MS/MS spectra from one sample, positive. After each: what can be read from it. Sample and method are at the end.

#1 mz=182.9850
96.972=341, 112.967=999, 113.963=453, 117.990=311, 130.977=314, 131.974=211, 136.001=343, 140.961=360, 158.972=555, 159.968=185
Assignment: Likely inorganic or metal-containing ion. Observed at 0.2 min.

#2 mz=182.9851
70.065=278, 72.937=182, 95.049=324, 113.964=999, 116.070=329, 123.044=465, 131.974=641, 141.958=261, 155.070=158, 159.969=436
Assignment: Likely iron adduct ion: FeC5H7N2O2+. Observed at 0.5 min.

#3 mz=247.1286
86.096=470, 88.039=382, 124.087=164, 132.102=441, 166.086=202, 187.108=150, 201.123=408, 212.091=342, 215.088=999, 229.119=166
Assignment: Fragment formulas: 201.123 C9H17N2O3+, 132.102 C6H14NO2+, 88.039 C3H6NO2+, 86.096 C5H12N+. Likely formula C10H18N2O5 ([M+H]+, ion C10H19N2O5+). Likely class: Carboxylic acids and derivatives. Observed at 0.6 min.

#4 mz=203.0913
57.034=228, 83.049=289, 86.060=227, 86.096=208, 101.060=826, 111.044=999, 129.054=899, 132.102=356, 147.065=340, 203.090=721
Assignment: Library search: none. No formula scored well. Neutral losses: C6H10O4 to 57.034. Low-mass fragments fit 147.065 C6H11O4+, 129.054 C6H9O3+, 111.044 C6H7O2+, 101.060 C5H9O2+, 86.060 C4H8NO+, 83.049 C5H7O+, 57.034 C3H5O+. Observed at 0.6 min.

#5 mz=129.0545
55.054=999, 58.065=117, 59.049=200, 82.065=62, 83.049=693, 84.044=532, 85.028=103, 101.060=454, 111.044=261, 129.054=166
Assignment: Fragment formulas: 111.044 C6H7O2+, 101.060 C5H9O2+, 83.049 C5H7O+, 55.054 C4H7+. Likely formula C6H8O3 ([M+H]+, ion C6H9O3+). Likely class: Lactones. Observed at 0.7 min.
Chance of each structure for C6H8O3 [M+H]+: Oxepane-2,7-dione, O=C1CCCCC(=O)O1, p=0.14 | none of these, p=0.86

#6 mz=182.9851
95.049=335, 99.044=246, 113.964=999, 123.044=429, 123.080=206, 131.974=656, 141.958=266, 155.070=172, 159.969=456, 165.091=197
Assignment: Likely iron adduct ion: FeC5H7N2O2+. Observed at 0.7 min.

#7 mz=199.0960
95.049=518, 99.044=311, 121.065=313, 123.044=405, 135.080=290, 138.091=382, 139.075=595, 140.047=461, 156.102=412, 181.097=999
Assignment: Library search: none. No formula scored well. Neutral losses: C2H4O2 to 139.075, CH2O2 + H2O to 135.080. Low-mass fragments fit 138.091 C8H12NO+, 135.080 C9H11O+, 123.044 C7H7O2+, 121.065 C8H9O+, 99.044 C5H7O2+, 95.049 C6H7O+. Observed at 0.8 min.

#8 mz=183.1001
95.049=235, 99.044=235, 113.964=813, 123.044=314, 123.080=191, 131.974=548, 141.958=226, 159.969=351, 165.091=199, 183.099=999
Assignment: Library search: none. No formula scored well. Neutral losses: H2O to 165.091. Low-mass fragments fit 123.080 C8H11O+, 123.044 C7H7O2+, 99.044 C5H7O2+, 95.049 C6H7O+. Observed at 0.8 min.

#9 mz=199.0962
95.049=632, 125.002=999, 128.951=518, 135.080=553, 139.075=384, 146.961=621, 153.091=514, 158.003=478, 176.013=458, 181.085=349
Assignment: Fragment formulas: 135.080 C9H11O+, 95.049 C6H7O+. Likely formula C10H14O4 ([M+H]+, ion C10H15O4+). Observed at 0.9 min.
Chance of each structure for C10H14O4 [M+H]+: 1-(2-methyl-5-oxooxolan-2-yl)pentane-1,4-dione, CC(=O)CCC(=O)C1(C)CCC(=O)O1, p=0.35 | 2-(3-carboxy-2-hydroxypropyl)-3-methyl-2-cyclopentenone, CC1=C(CC(O)CC(=O)O)C(=O)CC1, p=0.06 | Stagonolide d, CC1OC(=O)CCC(O)C=CC2OC12, p=0.04 | none of these, p=0.55

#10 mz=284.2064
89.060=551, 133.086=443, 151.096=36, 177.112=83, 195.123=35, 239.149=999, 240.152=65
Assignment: Assigned ions: 239.149 C10H23O6+, 133.086 C6H13O3+, 89.060 C4H9O2+. Tentatively 3,6,9,12,15-Pentaoxaheptadecan-1-ol, CCOCCOCCOCCOCCOCCO (C12H26O6, [M+NH4]+). Observed at 0.9 min.
Chance of each structure for C12H26O6 [M+NH4]+: 3,6,9,12,15-Pentaoxaheptadecan-1-ol, CCOCCOCCOCCOCCOCCO, p=0.55 | none of these, p=0.45

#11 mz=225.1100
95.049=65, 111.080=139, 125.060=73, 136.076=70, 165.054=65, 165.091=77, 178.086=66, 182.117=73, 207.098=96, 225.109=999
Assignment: Ion formula probably C10H18NaO4+. This scan alone may not settle the call. Observed at 0.9 min.

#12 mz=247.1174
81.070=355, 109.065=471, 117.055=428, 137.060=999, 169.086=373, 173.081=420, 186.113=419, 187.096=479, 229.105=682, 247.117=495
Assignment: Assigned ions: 187.096 C9H15O4+, 137.060 C8H9O2+, 109.065 C7H9O+. Likely formula C11H18O6 ([M+H]+, ion C11H19O6+). Observed at 1.0 min.

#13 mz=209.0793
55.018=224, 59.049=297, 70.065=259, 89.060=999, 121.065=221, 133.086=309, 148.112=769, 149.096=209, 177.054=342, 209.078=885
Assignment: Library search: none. No formula scored well. Low-mass fragments fit 149.096 C10H13O+, 133.086 C6H13O3+, 121.065 C8H9O+, 89.060 C4H9O2+, 70.065 C4H8N+, 59.049 C3H7O+, 55.018 C3H3O+. Commonly read as 133.086 (polyethylene glycol unit), 89.060 (polyethylene glycol unit), 70.065 (proline immonium), though other structures fit. Observed at 1.0 min.

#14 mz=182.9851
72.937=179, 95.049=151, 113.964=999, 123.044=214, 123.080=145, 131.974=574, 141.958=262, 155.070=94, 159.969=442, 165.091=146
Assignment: Likely iron adduct ion: FeC5H7N2O2+. This scan alone may not settle the call. Observed at 1.0 min.

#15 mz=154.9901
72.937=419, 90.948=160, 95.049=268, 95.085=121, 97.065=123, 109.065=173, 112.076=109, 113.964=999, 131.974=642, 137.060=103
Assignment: Likely iron adduct ion: FeC4H7N2O+. Observed at 1.0 min.

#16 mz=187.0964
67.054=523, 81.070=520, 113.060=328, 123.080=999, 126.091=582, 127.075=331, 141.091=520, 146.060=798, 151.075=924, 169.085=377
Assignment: Likely formula C9H14O4 ([M+H]+, ion C9H15O4+). Observed at 1.0 min.

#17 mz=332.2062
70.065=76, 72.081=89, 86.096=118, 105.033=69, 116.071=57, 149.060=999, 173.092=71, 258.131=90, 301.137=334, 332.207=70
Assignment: Likely formula C16H26O6 ([M+NH4]+, ion C16H30NO6+). This scan alone may not settle the call. Observed at 1.0 min.

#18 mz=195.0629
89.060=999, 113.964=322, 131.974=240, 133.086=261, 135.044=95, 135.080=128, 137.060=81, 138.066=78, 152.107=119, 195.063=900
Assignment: Ion formula probably C8H12NaO4+. This scan alone may not settle the call. Observed at 1.1 min.

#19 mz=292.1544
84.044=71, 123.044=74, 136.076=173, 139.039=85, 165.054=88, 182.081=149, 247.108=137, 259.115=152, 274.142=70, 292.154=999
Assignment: Fragments: 182.081 C9H12NO3+, 136.076 C8H10NO+. Likely formula C16H21NO4 ([M+H]+, ion C16H22NO4+). Likely class: Carboxylic acids and derivatives. Observed at 1.1 min.

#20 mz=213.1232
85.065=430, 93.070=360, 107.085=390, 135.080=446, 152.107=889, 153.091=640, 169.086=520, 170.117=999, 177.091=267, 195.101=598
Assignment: Fragment formulas: 170.117 C9H16NO2+, 152.107 C9H14NO+. Likely formula C10H16N2O3 ([M+H]+, ion C10H17N2O3+). Observed at 1.1 min.

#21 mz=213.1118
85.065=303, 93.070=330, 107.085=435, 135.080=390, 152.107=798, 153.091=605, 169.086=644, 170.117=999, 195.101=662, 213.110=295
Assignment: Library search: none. No formula scored well. Neutral losses: H2O to 195.101, C2H4O2 to 153.091. Low-mass fragments fit 152.107 C9H14NO+, 135.080 C9H11O+, 107.085 C8H11+, 93.070 C7H9+, 85.065 C5H9O+. Observed at 1.1 min.

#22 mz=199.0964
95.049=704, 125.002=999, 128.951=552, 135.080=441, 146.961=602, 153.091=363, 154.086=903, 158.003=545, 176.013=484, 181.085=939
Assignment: Main product ions: 181.085 C10H13O3+, 135.080 C9H11O+, 95.049 C6H7O+. Likely formula C10H14O4 ([M+H]+, ion C10H15O4+). Much of the strong signal is not assigned to this ion. Observed at 1.1 min.

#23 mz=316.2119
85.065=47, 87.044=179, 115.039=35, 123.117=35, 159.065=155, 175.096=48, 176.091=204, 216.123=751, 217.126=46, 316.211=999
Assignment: Assigned ions: 216.123 C10H18NO4+, 176.091 C7H14NO4+. Tentatively COC(=O)CCC(=O)OCCN1C(C)(C)CC(O)CC1(C)C (C16H29NO5, [M+H]+). Observed at 1.1 min.
Chance of each structure for C16H29NO5 [M+H]+: COC(=O)CCC(=O)OCCN1C(C)(C)CC(O)CC1(C)C, p=0.64 | C=C(CC(=O)OC)OOCCN1C(C)(C)CC(O)CC1(C)C, p=0.06 | COC(=O)CCC(=O)OCCN1C(C)(C)CCC(O)C1(C)C, p=0.03 | none of these, p=0.27

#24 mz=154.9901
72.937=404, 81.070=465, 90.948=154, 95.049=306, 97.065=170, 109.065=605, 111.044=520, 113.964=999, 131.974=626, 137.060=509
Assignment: Likely iron adduct ion: FeC4H7N2O+. Observed at 1.2 min.

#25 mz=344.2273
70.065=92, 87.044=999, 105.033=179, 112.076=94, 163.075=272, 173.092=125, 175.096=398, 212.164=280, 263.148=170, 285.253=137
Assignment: Assigned ions: 212.164 C12H22NO2+, 175.096 C8H15O4+, 87.044 C4H7O2+. Ion formula probably C14H34NO8+. Observed at 1.2 min.

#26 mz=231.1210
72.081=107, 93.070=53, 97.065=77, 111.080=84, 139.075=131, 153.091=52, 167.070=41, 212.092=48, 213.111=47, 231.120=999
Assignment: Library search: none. No formula scored well. Neutral losses: H2O to 213.111. Low-mass fragments fit 111.080 C7H11O+, 97.065 C6H9O+, 93.070 C7H9+, 72.081 C4H10N+. Observed at 1.2 min.

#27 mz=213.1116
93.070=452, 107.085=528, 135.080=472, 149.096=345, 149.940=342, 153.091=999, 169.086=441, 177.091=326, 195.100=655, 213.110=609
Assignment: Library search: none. No formula scored well. Neutral losses: 2 H2O to 177.091, C2H4O2 to 153.091, CH2O2 + H2O to 149.096. Low-mass fragments fit 149.096 C10H13O+, 135.080 C9H11O+, 107.085 C8H11+, 93.070 C7H9+. Observed at 1.3 min.

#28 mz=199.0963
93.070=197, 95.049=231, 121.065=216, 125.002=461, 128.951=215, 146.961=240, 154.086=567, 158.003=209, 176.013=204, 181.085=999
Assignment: Fragment formulas: 181.085 C10H13O3+, 121.065 C8H9O+, 95.049 C6H7O+. Likely formula C10H14O4 ([M+H]+, ion C10H15O4+). Much of the strong signal is not assigned to this ion. Observed at 1.3 min.

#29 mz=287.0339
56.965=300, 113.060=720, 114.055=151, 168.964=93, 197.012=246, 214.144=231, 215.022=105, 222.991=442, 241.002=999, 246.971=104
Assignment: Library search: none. No formula scored well. Low-mass fragments fit 114.055 C5H8NO2+, 113.060 C6H9O2+. Observed at 1.3 min.

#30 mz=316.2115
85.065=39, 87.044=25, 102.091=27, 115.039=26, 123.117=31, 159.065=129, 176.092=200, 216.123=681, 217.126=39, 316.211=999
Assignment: Peaks explained: 216.123 C10H18NO4+, 176.092 C7H14NO4+, 159.065 C7H11O4+, 85.065 C5H9O+. Tentatively COC(=O)CCC(=O)OCCN1C(C)(C)CC(O)CC1(C)C (C16H29NO5, [M+H]+). Observed at 1.3 min.
Chance of each structure for C16H29NO5 [M+H]+: COC(=O)CCC(=O)OCCN1C(C)(C)CC(O)CC1(C)C, p=0.66 | C=C(CC(=O)OC)OOCCN1C(C)(C)CC(O)CC1(C)C, p=0.06 | COC(=O)CCC(=O)OCCN1C(C)(C)CCC(O)C1(C)C, p=0.03 | none of these, p=0.25

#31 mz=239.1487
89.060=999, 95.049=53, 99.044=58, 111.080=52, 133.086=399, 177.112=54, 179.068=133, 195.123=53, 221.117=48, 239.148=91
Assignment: Assigned ions: 133.086 C6H13O3+, 89.060 C4H9O2+. Likely pentaethylene glycol, OCCOCCOCCOCCOCCO (C10H22O6, [M+H]+). Likely class: Organooxygen compounds. Observed at 1.3 min.
Chance of each structure for C10H22O6 [M+H]+: pentaethylene glycol, OCCOCCOCCOCCOCCO, p=0.84 | none of these, p=0.16

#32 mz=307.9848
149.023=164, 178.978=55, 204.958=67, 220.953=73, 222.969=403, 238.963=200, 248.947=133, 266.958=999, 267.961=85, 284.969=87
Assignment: Ion formula probably C8H13ClKNO5P+. Observed at 1.3 min.

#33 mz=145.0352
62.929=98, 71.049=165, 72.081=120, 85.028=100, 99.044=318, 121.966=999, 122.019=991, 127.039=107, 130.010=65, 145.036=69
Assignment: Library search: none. No formula scored well. Low-mass fragments fit 99.044 C5H7O2+, 85.028 C4H5O2+, 71.049 C4H7O+. Observed at 1.4 min.

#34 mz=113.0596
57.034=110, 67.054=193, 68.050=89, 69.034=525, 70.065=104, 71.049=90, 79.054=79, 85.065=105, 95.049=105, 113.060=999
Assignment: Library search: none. No formula scored well. Neutral losses: H2O to 95.049, CO to 85.065, C2H2O to 71.049, CH2O2 to 67.054. Low-mass fragments fit 95.049 C6H7O+, 85.065 C5H9O+, 79.054 C6H7+, 71.049 C4H7O+, 69.034 C4H5O+, 68.050 C4H6N+, 67.054 C5H7+, 57.034 C3H5O+. Observed at 1.4 min.

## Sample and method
Source given for the study: built environment
MS platform: Q Exactive
Material: metal surface swab
Surface location: stair_handrail
Method: C18 positive ESI Q Exactive Plus
Extract: 50% ethanol
Setting: teaching building
Data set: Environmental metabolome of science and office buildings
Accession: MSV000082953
